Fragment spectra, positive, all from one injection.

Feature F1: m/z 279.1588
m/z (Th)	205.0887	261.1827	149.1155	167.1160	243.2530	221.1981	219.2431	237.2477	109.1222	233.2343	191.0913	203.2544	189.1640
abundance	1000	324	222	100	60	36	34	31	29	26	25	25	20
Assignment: The ion is C16H23O4+. A better scan would help confirm this. Much of the strong signal is not assigned to this ion. RT 682 s.

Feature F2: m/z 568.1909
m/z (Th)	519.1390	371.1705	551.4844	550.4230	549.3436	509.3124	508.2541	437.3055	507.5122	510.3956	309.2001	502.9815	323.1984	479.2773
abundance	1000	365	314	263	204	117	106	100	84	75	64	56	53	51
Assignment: Reads as siloxane background ion. A better scan would help confirm this. (p = 0.93). RT 686 s.

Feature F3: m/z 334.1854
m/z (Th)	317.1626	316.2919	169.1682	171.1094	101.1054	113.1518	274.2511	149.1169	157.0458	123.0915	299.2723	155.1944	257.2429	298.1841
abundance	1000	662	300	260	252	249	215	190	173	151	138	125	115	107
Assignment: Ion formula probably C15H28NO7+. A better scan would help confirm this. Much of the strong signal is not assigned to this ion. RT 688 s.

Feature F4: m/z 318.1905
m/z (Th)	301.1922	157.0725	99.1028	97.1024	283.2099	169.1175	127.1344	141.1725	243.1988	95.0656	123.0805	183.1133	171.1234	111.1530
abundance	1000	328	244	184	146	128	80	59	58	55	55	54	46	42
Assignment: The ion is C15H28NO6+. A better scan would help confirm this. Much of the strong signal is not assigned to this ion. RT 689 s.

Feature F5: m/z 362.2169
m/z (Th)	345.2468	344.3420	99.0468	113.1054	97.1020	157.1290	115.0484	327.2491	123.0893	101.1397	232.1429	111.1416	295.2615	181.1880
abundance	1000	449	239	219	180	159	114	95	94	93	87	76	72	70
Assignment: The ion is C17H32NO7+. A better scan would help confirm this. Much of the strong signal is not assigned to this ion. RT 695 s.

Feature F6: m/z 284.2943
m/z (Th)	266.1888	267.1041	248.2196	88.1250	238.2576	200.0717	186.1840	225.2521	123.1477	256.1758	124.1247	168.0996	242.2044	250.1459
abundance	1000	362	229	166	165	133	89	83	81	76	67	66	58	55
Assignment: Ion formula probably C18H38NO+. Much of the strong signal is not assigned to this ion. RT 698 s.

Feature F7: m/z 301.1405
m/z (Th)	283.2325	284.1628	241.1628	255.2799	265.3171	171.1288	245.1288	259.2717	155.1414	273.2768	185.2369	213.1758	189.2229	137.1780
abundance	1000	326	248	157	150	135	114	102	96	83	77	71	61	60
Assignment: The ion is C16H22NaO4+. Another ion of the same compound would help confirm this. Much of the strong signal is not assigned to this ion. RT 707 s.

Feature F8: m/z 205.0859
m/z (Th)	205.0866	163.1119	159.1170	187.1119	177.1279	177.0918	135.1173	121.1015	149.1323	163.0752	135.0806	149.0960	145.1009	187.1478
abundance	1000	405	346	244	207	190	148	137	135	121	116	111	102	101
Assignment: Ion formula probably C12H13O3+. A better scan would help confirm this. RT 709 s.

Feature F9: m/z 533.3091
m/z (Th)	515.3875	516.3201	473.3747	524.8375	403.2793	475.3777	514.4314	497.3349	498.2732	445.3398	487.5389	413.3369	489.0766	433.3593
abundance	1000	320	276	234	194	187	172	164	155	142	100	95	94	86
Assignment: Neutral losses: H2O + NH3 to 498.2732, HCl to 497.3349. No confident formula. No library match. RT 712 s.

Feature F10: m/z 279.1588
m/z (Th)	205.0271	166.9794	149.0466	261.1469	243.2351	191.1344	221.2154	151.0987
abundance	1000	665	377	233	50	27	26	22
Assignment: The ion is C16H23O4+. A better scan would help confirm this. Much of the strong signal is not assigned to this ion. RT 714 s.

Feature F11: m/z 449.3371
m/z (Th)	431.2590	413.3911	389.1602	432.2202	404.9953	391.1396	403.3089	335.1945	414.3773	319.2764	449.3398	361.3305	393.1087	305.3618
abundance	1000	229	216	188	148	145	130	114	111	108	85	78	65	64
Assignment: Ion formula probably C26H45N2O4+. A better scan would help confirm this. Much of the strong signal is not assigned to this ion. RT 717 s.

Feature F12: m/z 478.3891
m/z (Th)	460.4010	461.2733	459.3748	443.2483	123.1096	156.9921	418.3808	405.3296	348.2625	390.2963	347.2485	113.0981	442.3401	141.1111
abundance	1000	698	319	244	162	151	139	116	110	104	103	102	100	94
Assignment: Ion formula probably C29H52NO4+. A better scan would help confirm this. Much of the strong signal is not assigned to this ion. RT 718 s.

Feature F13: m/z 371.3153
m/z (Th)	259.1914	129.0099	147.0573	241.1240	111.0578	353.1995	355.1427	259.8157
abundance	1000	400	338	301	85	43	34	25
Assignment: Tentatively Di(2-ethylhexyl) adipate, CCCCC(CC)COC(=O)CCCCC(=O)OCC(CC)CCCC or a related isomer (C22H42O4, [M+H]+). Much of the strong signal is not assigned to this ion. RT 727 s.

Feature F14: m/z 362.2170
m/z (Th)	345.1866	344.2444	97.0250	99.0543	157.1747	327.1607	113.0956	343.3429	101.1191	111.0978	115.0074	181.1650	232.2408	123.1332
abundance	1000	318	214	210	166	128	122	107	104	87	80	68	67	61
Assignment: The ion is C17H32NO7+. A better scan would help confirm this. RT 729 s.

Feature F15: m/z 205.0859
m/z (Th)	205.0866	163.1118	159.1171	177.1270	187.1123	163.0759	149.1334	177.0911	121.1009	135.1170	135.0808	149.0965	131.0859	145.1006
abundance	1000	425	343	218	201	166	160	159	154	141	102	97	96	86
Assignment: Ion formula probably C12H13O3+. A better scan would help confirm this. RT 730 s.

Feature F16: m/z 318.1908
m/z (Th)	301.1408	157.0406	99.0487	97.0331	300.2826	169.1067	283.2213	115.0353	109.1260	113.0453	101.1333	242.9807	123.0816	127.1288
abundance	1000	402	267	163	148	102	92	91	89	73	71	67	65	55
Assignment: The ion is C15H28NO6+. A better scan would help confirm this. Much of the strong signal is not assigned to this ion. RT 733 s.

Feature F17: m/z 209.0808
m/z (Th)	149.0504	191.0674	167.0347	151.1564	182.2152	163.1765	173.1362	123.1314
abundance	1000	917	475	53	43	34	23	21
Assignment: Ion formula probably C11H13O4+. A better scan would help confirm this. RT 734 s.

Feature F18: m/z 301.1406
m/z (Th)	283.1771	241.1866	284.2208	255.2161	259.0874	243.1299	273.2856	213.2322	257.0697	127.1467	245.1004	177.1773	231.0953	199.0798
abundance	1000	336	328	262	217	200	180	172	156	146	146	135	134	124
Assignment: Ion formula probably C16H22NaO4+. A better scan would help confirm this. Much of the strong signal is not assigned to this ion. RT 741 s.

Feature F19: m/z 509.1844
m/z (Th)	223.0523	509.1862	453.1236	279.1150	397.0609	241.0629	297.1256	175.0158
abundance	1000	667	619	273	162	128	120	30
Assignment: Reads as metal adduct ion. (p = 0.66). RT 743 s.

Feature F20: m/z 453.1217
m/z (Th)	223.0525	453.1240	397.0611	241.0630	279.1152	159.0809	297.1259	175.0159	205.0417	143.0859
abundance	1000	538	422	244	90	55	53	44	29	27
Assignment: Neutral losses: C4H8 to 397.0611. Formula candidates: C21H27O7P2+ 0.27. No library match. RT 749 s.

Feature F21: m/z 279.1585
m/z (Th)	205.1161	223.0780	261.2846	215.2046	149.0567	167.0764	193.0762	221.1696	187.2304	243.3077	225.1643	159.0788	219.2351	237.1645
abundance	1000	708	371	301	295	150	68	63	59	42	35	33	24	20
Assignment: The ion is C16H23O4+. A better scan would help confirm this. Much of the strong signal is not assigned to this ion. RT 751 s.

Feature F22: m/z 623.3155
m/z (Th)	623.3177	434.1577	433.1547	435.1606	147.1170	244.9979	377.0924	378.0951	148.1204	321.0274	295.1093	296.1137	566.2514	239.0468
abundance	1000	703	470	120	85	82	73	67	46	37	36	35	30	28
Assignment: Ion formula probably C33H51O7P2+. What was isolated is the M+2 isotope of that ion. RT 754 s.

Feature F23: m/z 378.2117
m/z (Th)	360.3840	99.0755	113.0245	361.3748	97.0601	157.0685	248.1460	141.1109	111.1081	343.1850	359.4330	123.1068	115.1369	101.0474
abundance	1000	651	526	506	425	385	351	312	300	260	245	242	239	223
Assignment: No confident formula. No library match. RT 756 s.

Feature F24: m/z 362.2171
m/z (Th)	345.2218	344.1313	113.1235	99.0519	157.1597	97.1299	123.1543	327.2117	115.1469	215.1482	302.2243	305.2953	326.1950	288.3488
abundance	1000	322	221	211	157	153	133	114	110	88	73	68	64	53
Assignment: The ion is C17H32NO7+. A better scan would help confirm this. Much of the strong signal is not assigned to this ion. RT 763 s.

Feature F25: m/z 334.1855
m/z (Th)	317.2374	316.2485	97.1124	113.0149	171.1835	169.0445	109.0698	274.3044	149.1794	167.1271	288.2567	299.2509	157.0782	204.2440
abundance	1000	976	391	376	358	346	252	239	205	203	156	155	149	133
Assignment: The ion is C15H28NO7+. A better scan would help confirm this. Much of the strong signal is not assigned to this ion. RT 764 s.

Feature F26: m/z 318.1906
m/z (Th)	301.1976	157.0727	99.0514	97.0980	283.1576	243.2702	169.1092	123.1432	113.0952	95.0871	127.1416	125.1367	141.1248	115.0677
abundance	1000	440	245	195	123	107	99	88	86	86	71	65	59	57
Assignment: The ion is C15H28NO6+. A better scan would help confirm this. Much of the strong signal is not assigned to this ion. RT 767 s.

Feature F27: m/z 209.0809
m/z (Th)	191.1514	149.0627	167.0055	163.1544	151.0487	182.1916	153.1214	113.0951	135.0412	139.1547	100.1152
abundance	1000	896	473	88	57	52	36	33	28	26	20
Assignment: Ion formula probably C11H13O4+. A better scan would help confirm this. Much of the strong signal is not assigned to this ion. RT 769 s.

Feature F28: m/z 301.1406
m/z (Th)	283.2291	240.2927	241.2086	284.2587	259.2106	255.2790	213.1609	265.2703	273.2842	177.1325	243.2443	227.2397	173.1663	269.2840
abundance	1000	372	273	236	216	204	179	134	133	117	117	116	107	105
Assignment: Ion formula probably C16H22NaO4+. Much of the strong signal is not assigned to this ion. RT 771 s.

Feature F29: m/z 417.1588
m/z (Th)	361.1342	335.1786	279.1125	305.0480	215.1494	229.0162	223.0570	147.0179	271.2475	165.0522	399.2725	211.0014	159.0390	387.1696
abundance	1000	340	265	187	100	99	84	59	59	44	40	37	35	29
assignment	C16H27O5P2+	C19H28O3P+	C8H25O6P2+	-	-	-	-	-	-	-	-	-	-	-
Assignment: [M+H]+ of C19H30O6P2; best candidate, uncertain: CC(C)(C)c1ccc(OP2OCC3(COP(O)OC3)CO2)c(C(C)(C)C)c1. A better scan would help confirm this. (p = 0.53). RT 771 s.
Candidates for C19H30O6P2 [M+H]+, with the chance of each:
CC(C)(C)c1ccc(OP2OCC3(COP(O)OC3)CO2)c(C(C)(C)C)c1 53%
none of these 47%

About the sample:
Sample origin: Homo sapiens
Mass spectrometer: LTQ Orbitrap Velos
Extract: chloroform/methanol lipid phase (MPLEx)
Method: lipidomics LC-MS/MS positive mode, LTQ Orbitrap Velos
Material: hepatocarcinoma cell line cells
Treatment: Ebola virus infection
Time: 24 h
Dataset: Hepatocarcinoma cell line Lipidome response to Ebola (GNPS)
